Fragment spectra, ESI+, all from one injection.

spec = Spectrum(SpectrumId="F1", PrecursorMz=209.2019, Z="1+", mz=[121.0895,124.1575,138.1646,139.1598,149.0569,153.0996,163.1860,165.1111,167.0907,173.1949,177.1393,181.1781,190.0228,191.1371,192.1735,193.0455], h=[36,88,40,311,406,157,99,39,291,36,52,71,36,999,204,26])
Best ion formula, uncertain: C13H25N2+. The call may need more than this one scan. It comes off at 7.2 min.

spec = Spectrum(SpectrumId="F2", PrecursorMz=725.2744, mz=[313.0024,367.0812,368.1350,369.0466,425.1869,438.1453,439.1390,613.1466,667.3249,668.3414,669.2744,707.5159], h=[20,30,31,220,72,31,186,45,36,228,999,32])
Formula candidates: C28H45N4O18+ (74% of fragment height). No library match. It comes off at 7.2 min.

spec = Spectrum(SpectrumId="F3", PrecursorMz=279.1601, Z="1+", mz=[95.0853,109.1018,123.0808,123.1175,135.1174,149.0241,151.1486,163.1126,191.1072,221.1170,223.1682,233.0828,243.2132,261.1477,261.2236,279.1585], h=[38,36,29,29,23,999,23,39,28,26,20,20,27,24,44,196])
Tentatively Dibutyl phthalate, CCCCOC(=O)c1ccccc1C(=O)OCCCC or a related isomer (C16H22O4, [M+H]+). (p = 0.50). It comes off at 7.3 min.
Candidates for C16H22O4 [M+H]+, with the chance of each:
0.50 Dibutyl phthalate, CCCCOC(=O)c1ccccc1C(=O)OCCCC
0.07 Diisobutyl phthalate, CC(C)COC(=O)c1ccccc1C(=O)OCC(C)C
0.05 MEHP, CCCCC(CC)COC(=O)c1ccccc1C(=O)O
0.38 something else

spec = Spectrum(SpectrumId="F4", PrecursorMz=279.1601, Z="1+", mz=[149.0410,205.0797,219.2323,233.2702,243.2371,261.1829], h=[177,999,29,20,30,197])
The ion is C16H23O4+. A better scan would help confirm this. Some main peaks are unassigned, so the spectrum may be mixed. It comes off at 7.3 min.

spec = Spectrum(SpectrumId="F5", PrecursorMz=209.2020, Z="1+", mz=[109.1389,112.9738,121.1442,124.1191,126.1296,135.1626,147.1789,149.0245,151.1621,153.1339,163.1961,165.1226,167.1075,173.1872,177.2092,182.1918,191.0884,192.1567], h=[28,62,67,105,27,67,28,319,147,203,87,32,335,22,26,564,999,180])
Precursor loses HCN to 182.1918. Formula: undetermined. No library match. It comes off at 7.4 min.

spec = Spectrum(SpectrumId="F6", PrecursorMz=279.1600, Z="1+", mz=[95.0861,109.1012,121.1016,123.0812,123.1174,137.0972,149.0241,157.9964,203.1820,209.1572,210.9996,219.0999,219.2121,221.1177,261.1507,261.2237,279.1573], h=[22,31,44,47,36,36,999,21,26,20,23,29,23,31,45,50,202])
Main product ions: 149.0241 C8H5O3+, 123.0812 C8H11O+. C16H23O4+; most likely C16H22O4 as [M+H]+. No structure assigned. Likely class: Benzene and substituted derivatives. (p = 0.96). It comes off at 7.4 min.
Candidates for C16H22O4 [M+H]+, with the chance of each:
0.30 Dibutyl phthalate, CCCCOC(=O)c1ccccc1C(=O)OCCCC
0.07 Diisobutyl phthalate, CC(C)COC(=O)c1ccccc1C(=O)OCC(C)C
0.05 MEHP, CCCCC(CC)COC(=O)c1ccccc1C(=O)O
0.58 something else

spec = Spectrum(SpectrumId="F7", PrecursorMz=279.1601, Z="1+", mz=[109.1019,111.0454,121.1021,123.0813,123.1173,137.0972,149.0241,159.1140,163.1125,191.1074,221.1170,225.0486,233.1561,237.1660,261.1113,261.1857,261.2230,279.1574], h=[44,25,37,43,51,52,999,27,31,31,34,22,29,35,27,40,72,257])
Assigned ions: 149.0241 C8H5O3+, 137.0972 C9H13O+, 123.1173 C9H15+. C16H23O4+; most likely C16H22O4 as [M+H]+. No structure assigned. (p = 0.94). It comes off at 7.6 min.
Candidates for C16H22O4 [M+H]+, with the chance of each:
0.30 Dibutyl phthalate, CCCCOC(=O)c1ccccc1C(=O)OCCCC
0.07 Diisobutyl phthalate, CC(C)COC(=O)c1ccccc1C(=O)OCC(C)C
0.05 MEHP, CCCCC(CC)COC(=O)c1ccccc1C(=O)O
0.58 something else

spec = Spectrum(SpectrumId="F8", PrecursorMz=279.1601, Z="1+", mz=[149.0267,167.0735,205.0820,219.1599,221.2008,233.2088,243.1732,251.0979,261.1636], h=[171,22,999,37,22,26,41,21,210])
C16H23O4+; most likely C16H22O4 as [M+H]+. No structure assigned. Some main peaks are unassigned, so the spectrum may be mixed. It comes off at 7.6 min.

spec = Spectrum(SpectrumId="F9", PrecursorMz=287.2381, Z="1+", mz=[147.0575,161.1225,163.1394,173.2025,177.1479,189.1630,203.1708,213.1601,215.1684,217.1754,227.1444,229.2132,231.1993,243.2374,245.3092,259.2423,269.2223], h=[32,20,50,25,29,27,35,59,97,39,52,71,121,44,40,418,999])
Precursor loses CO to 259.2423. Best ion formula, uncertain: C20H31O+. Some main peaks are unassigned, so the spectrum may be mixed. It comes off at 7.6 min.

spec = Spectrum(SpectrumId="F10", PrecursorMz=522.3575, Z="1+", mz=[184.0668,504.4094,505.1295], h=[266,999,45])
The ion is C26H53NO7P+. A better scan would help confirm this. Some main peaks are unassigned, so the spectrum may be mixed. It comes off at 7.7 min.

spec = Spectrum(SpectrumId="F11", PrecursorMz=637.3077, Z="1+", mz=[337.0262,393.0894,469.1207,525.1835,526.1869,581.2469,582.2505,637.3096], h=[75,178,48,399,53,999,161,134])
Formula candidates: C29H49O15+ (87% of fragment height). The first would be C29H48O15 as [M+H]+. If C29H49O15+: assigned ions: 581.2469 C25H41O15+, 525.1835 C21H33O15+, 469.1207 C17H25O15+, 393.0894 C11H21O15+, 337.0262 C7H13O15+. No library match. It comes off at 7.7 min.

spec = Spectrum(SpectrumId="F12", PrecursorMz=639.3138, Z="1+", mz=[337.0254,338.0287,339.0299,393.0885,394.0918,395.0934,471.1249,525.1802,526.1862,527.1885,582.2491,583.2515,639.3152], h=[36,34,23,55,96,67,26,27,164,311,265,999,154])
Precursor loses C4H8 to 583.2515. Formula candidates: C31H47N2O12+ (67% of fragment height). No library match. It comes off at 7.7 min.

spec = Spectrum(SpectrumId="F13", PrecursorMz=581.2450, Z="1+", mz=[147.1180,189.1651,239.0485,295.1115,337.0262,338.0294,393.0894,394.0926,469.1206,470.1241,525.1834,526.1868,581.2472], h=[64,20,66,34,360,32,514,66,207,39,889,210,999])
Precursor loses C4H8 to 525.1834. Formula candidates: C38H33N2O4+ (79% of fragment height). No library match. It comes off at 7.7 min.

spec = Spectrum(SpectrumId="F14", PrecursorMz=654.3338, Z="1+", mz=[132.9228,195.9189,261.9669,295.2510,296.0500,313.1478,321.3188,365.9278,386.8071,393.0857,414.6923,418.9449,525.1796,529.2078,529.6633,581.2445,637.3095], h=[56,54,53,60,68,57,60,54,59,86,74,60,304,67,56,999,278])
Assigned ions: 581.2445 C29H43O8P2+, 525.1796 C25H35O8P2+, 393.0857 C15H23O8P2+, 261.9669 C7H6NO6P2+, 195.9189 C2NO6P2+. Best ion formula, uncertain: C33H54NO8P2+. (p = 0.58). It comes off at 7.8 min.
Candidates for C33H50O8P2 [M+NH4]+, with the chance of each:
0.33 CC(C)(C)c1ccc(OP2(=O)OCC3(CO2)COP(=O)(Oc2ccc(C(C)(C)C)cc2C(C)(C)C)OC3)c(C(C)(C)C)c1
0.67 something else

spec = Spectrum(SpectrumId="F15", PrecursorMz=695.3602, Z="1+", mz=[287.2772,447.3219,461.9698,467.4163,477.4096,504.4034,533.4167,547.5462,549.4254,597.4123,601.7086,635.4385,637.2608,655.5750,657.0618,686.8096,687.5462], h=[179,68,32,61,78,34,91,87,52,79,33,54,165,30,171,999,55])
Best ion formula, uncertain: C35H57N2O8P2+. Another ion of the same compound would help confirm this. Some main peaks are unassigned, so the spectrum may be mixed. It comes off at 7.9 min.

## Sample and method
Species: Homo sapiens
Instrument: LTQ Velos ETD
This injection: material: cerebrospinal fluid; method: lipidomics LC-MS/MS positive mode; clinical group: reference population (no known metabolic disease)
Study: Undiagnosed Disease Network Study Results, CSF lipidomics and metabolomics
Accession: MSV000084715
